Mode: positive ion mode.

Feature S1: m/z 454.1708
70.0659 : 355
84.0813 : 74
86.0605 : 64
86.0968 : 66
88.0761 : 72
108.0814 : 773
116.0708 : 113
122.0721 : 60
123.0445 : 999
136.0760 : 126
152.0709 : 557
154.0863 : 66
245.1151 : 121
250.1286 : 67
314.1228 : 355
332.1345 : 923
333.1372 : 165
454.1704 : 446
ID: Low-mass fragments fit 152.0709 C8H10NO2+, 136.0760 C8H10NO+, 123.0445 C7H7O2+, 122.0721 C6H8N3+, 116.0708 C5H10NO2+, 108.0814 C7H10N+, 88.0761 C4H10NO+, 86.0968 C5H12N+, 86.0605 C4H8NO+, 84.0813 C5H10N+. No formula scored well. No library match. RT 2.9 min.

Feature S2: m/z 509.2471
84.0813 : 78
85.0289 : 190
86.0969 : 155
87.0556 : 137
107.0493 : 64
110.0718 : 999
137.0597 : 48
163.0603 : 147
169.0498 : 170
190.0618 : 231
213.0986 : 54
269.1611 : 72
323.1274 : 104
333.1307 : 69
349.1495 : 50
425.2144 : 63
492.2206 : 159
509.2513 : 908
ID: Low-mass fragments fit 110.0718 C5H8N3+, 107.0493 C7H7O+, 87.0556 C3H7N2O+, 86.0969 C5H12N+, 85.0289 C4H5O2+, 84.0813 C5H10N+. Candidate ion formulas, none certain: C20H37N4O11+ (score 0.14, explains 86%). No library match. RT 3.0 min.

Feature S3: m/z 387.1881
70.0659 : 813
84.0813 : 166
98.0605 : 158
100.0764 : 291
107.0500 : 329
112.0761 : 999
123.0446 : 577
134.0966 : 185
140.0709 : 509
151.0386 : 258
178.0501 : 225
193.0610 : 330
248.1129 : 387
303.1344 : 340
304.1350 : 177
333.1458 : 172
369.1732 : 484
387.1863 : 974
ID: Low-mass fragments fit 140.0709 C7H10NO2+, 134.0966 C9H12N+, 123.0446 C7H7O2+, 112.0761 C6H10NO+, 107.0500 C7H7O+, 100.0764 C5H10NO+, 98.0605 C5H8NO+, 84.0813 C5H10N+. No formula scored well. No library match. RT 3.0 min.

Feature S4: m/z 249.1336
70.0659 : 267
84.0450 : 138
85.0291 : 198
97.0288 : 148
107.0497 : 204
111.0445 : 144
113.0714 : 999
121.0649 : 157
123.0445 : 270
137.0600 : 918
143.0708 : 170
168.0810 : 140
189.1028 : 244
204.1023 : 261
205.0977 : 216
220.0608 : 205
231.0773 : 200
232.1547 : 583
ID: Low-mass fragments fit 143.0708 C7H11O3+, 113.0714 C5H9N2O+, 85.0291 C4H5O2+, 84.0450 C4H6NO+, 70.0659 C4H8N+. No formula scored well. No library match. RT 3.0 min.

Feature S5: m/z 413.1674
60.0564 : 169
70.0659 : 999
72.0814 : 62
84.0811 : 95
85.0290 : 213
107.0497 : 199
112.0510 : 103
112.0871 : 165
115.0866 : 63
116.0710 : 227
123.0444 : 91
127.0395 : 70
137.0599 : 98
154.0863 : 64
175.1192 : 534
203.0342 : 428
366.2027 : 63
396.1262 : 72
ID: Low-mass fragments fit 127.0395 C6H7O3+, 123.0444 C7H7O2+, 116.0710 C5H10NO2+, 115.0866 C5H11N2O+, 112.0871 C5H10N3+, 112.0510 C4H6N3O+, 107.0497 C7H7O+, 85.0290 C4H5O2+, 84.0811 C5H10N+, 72.0814 C4H10N+, 70.0659 C4H8N+. Candidate ion formulas, none certain: C17H25N4O8+ (score 0.19, explains 85%). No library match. RT 2.9 min.

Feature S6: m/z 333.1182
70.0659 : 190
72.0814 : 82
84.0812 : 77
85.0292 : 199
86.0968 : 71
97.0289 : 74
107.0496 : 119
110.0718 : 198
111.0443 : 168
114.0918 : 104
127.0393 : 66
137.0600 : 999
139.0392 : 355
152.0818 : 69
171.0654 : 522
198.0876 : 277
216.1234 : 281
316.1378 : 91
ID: Mass differences fit C6H10O5 to 171.0654. Low-mass fragments fit 139.0392 C7H7O3+, 127.0393 C6H7O3+, 114.0918 C6H12NO+, 111.0443 C6H7O2+, 110.0718 C5H8N3+, 107.0496 C7H7O+, 97.0289 C5H5O2+, 86.0968 C5H12N+, 85.0292 C4H5O2+, 84.0812 C5H10N+, 72.0814 C4H10N+, 70.0659 C4H8N+. No formula scored well. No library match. RT 2.9 min.

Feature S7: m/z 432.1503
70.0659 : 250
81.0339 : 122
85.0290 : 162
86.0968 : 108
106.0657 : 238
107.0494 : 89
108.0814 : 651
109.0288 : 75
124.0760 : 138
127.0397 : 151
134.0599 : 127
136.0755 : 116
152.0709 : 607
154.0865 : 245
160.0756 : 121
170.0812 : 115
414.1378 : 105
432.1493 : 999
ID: Low-mass fragments fit 154.0865 C8H12NO2+, 152.0709 C8H10NO2+, 127.0397 C6H7O3+, 124.0760 C7H10NO+, 109.0288 C6H5O2+, 108.0814 C7H10N+, 107.0494 C7H7O+, 106.0657 C7H8N+, 86.0968 C5H12N+, 85.0290 C4H5O2+, 81.0339 C5H5O+. No formula scored well. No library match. RT 3.1 min.

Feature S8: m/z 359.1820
69.0343 : 135 "C4H5O+"
72.0815 : 999 "C4H10N+"
85.0291 : 727 "C4H5O2+"
86.0969 : 132 "C5H12N+"
107.0498 : 231 "C7H7O+"
110.0718 : 136
127.0393 : 253 "C6H7O3+"
134.0968 : 549 "C9H12N+"
145.0496 : 315 "C6H9O4+"
154.0868 : 150 "C8H12NO2+"
161.0929 : 205 "C6H13N2O3+"
163.0604 : 818 "C6H11O5+"
171.1496 : 314 "C9H19N2O+"
199.1443 : 358 "C10H19N2O2+"
293.1513 : 174 "C15H21N2O4+ loss of CH6O3"
325.1132 : 166
341.1722 : 262 "C16H25N2O6+ loss of H2O"
359.1820 : 400 "precursor"
ID: Tentative composition C16H27N2O7+. Another ion of the same compound would help confirm this. RT 3.0 min.

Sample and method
Species: Cyrtopodium glutiniferum
Instrument: Q Exactive Plus
Preparation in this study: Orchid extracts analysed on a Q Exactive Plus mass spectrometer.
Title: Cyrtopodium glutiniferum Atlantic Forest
